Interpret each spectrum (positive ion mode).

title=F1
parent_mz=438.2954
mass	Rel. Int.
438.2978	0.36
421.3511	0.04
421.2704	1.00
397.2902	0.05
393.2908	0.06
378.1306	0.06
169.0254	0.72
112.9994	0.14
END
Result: Neutral losses: NH3 to 421.2704. Formula candidates: C21H45NO6P+ (score 0.16, explains 60%). Eluted at 3.4 min.

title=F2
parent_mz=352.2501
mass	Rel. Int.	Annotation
352.2459	0.57	precursor
335.2741	0.07
279.0888	0.06
74.0975	1.00	C4H12N+
END
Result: Ion formula C20H34NO4+; adduct and structure open. This scan alone may not settle the call. Eluted at 3.4 min.

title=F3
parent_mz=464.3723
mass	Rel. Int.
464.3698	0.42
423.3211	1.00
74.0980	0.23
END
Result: Ion formula probably C28H50NO4+. This scan alone may not settle the call. Some main peaks are unassigned, so the spectrum may be mixed. Eluted at 3.4 min.

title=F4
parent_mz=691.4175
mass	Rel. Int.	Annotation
691.4151	0.42	precursor
413.2660	1.00
301.1404	0.32	C16H22NaO4+
END
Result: Ion formula C40H60NaO8+; adduct and structure open. This scan alone may not settle the call. Eluted at 3.4 min.

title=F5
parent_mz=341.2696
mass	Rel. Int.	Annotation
341.2734	0.66
323.2271	0.51
309.2849	0.19
309.2722	0.07
267.2790	0.21
247.0502	0.21
233.0394	0.09
229.1447	0.56	C12H21O4+ (piece *OC(=O)C=CC(=O)OCC(CC)CCCC)
229.0406	0.20
165.0696	0.13
152.0609	0.17
117.0172	1.00	C4H5O4+
109.1059	0.07
99.0072	1.00	C4H3O3+
95.0902	0.08
91.0559	0.08
71.0856	0.16	C5H11+
57.0702	0.12	C4H9+ (piece *CCCC)
END
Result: [M+H]+ of C20H36O4, probably Bis(2-ethylhexyl), CCCCC(CC)COC(=O)C=CC(=O)OCC(CC)CCCC. Likely class: Fatty Acyls. Eluted at 3.5 min.
Structure candidates for C20H36O4 [M+H]+, most likely first: Bis(2-ethylhexyl), CCCCC(CC)COC(=O)C=CC(=O)OCC(CC)CCCC: 0.73 | other: 0.27

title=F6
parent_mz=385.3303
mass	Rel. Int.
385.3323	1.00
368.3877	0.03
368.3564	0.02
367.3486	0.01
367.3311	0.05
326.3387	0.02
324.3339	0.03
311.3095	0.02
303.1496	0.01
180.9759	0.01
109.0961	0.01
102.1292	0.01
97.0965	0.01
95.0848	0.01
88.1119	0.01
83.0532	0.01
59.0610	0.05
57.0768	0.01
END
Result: By mass alone: 88.1119 C5H14N+, 59.0610 C2H7N2+. Eluted at 3.5 min.

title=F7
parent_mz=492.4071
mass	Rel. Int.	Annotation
492.4004	0.69	precursor
433.2639	0.06
391.2871	0.06
149.0222	0.05	C8H5O3+
102.1278	1.00
END
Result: Ion formula probably C30H54NO4+. Eluted at 3.5 min.

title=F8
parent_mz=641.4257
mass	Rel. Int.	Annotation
581.3125	0.21
581.2442	0.09
413.2621	0.15
363.2447	0.70
301.1414	0.40
219.1753	1.00	C15H23O+
111.0908	0.12	C6H11N2+
END
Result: Ion formula probably C32H63N2NaO7P+. Another ion of the same compound would help confirm this. Eluted at 3.5 min.

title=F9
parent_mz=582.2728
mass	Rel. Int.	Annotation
582.2750	0.34	precursor
565.2492	1.00	C29H43O7P2+ loss of NH3
509.1837	0.35	C25H35O7P2+ loss of C4H11N
453.1399	0.04
453.1175	0.07
279.1121	0.10
223.0547	0.07
215.1443	0.04	C15H19O+
END
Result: Ion formula probably C29H46NO7P2+. Eluted at 3.5 min.

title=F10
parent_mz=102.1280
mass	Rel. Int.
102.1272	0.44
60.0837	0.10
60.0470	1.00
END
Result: Ion formula probably C6H16N+. Eluted at 3.6 min.

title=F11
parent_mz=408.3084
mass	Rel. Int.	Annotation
391.2827	0.86	C24H39O4+ loss of NH3
279.1588	0.12	C16H23O4+
261.1429	0.06
167.0332	0.14	C8H7O4+
149.0226	1.00	C8H5O3+
113.1313	0.05	C8H17+
END
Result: C24H42NO4+; most likely C24H38O4 as [M+NH4]+. No structure assigned. Likely class: Benzene and substituted derivatives. Eluted at 3.6 min.
Structure candidates for C24H38O4 [M+NH4]+, most likely first: Bis(2-ethylhexyl) terephthalate, CCCCC(CC)COC(=O)c1ccc(C(=O)OCC(CC)CCCC)cc1: 0.30 | bis(2-ethylhexyl) benzene-1,3-dicarboxylate, CCCCC(CC)COC(=O)c1cccc(C(=O)OCC(CC)CCCC)c1: 0.09 | dioctyl benzene-1,4-dicarboxylate, CCCCCCCCOC(=O)c1ccc(C(=O)OCCCCCCCC)cc1: 0.06 | bis(6-methylheptyl) benzene-1,3-dicarboxylate, CC(C)CCCCCOC(=O)c1cccc(C(=O)OCCCCCC(C)C)c1: 0.04 | dioctyl benzene-1,3-dicarboxylate, CCCCCCCCOC(=O)c1cccc(C(=O)OCCCCCCCC)c1: 0.04 | other: 0.47

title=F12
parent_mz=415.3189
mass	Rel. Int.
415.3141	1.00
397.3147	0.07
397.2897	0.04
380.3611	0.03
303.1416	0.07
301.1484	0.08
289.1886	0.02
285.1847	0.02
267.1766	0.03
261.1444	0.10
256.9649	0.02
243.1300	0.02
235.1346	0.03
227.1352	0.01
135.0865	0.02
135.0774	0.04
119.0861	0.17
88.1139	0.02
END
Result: Ion formula probably C27H43O3+. Eluted at 3.6 min.

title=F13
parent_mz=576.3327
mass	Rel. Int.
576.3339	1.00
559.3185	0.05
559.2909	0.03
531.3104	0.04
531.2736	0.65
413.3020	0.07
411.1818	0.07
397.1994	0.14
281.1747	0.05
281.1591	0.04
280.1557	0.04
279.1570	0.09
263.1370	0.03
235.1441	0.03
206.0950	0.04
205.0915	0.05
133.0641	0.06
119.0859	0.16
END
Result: Neutral losses: C2H7N to 531.2736. By mass alone: 119.0859 C9H11+. Eluted at 3.6 min.

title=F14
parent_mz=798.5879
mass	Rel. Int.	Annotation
798.5861	0.19	precursor
391.2817	1.00	C24H39O4+
279.1564	0.07
167.0322	0.05
149.0215	0.14
END
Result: C48H80NO8+; most likely C24H38O4 as [2M+NH4]+. No structure assigned. Likely class: Benzene and substituted derivatives. Another ion of the same compound would help confirm this. Eluted at 3.6 min.

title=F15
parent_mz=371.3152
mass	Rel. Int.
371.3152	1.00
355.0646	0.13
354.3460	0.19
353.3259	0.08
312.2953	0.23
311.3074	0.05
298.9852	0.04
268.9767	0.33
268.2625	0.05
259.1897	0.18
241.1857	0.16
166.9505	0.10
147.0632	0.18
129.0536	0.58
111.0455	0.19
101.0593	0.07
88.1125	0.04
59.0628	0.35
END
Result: Ion formula C22H43O4+; adduct and structure open. This scan alone may not settle the call. Eluted at 3.6 min.

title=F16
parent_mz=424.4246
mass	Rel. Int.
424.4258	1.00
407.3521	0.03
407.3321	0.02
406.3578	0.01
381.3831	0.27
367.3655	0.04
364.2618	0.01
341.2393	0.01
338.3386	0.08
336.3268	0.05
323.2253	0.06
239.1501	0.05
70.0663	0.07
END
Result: Formula candidates: C26H54N3O+ (score 0.08, explains 29%). Eluted at 3.6 min.

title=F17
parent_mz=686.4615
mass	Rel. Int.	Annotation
686.4625	0.16	precursor
408.3100	0.04	C24H42NO4+
391.2821	1.00	C24H39O4+
279.1585	0.32	C16H23O4+
205.0858	0.08	C12H13O3+
167.0327	0.06	C8H7O4+
149.0224	0.22	C8H5O3+
END
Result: Ion formula probably C40H64NO8+. Another ion of the same compound would help confirm this. Eluted at 3.7 min.

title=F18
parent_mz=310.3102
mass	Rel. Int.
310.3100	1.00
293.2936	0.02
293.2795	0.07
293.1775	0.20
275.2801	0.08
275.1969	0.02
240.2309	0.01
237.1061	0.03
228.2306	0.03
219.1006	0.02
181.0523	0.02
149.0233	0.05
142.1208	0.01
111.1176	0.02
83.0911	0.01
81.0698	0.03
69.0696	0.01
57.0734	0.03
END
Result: Ion formula probably C20H40NO+. Eluted at 3.7 min.

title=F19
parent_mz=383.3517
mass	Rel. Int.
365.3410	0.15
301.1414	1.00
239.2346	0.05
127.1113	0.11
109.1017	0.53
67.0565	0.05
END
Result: Ion formula probably C24H47O3+. Eluted at 3.7 min.

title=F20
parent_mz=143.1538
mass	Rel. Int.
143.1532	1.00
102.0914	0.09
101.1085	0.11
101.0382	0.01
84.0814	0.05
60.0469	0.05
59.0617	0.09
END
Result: Ion formula probably C8H19N2+. Another ion of the same compound would help confirm this. Eluted at 3.7 min.

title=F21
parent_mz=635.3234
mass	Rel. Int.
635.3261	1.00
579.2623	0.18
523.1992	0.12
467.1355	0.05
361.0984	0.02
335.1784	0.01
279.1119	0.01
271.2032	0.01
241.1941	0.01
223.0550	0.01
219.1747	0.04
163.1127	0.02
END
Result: Neutral losses: C4H8 to 579.2623. By mass alone: 163.1127 C11H15O+. Eluted at 3.8 min.

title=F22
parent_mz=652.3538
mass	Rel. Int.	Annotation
652.3567	0.21	precursor
635.3240	1.00	C34H53O7P2+ loss of NH3
579.2637	0.15	C30H45O7P2+ loss of C4H11N
523.2017	0.08	C26H37O7P2+
END
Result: Ion formula probably C34H56NO7P2+. Eluted at 3.8 min.

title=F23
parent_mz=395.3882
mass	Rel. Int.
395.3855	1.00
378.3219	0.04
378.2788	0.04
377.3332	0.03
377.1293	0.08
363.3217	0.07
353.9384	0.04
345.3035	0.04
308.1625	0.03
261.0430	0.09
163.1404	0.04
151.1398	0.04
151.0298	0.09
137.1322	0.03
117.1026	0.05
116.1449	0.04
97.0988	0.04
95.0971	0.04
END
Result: Ion formula probably C26H51O2+. This scan alone may not settle the call. Eluted at 3.8 min.

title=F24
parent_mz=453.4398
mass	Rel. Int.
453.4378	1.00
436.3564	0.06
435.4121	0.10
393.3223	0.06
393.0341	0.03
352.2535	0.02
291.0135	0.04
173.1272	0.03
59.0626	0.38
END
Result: Ion formula probably C28H57N2O2+. Another ion of the same compound would help confirm this. Eluted at 3.8 min.

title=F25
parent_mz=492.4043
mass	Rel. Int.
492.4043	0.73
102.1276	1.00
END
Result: Ion formula probably C30H54NO4+. Eluted at 3.8 min.

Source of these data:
Source: Mus musculus
Treatment: high-fat diet
Material: sciatic nerve
Strain: C57BL/6
Time: 16 weeks of age
Study: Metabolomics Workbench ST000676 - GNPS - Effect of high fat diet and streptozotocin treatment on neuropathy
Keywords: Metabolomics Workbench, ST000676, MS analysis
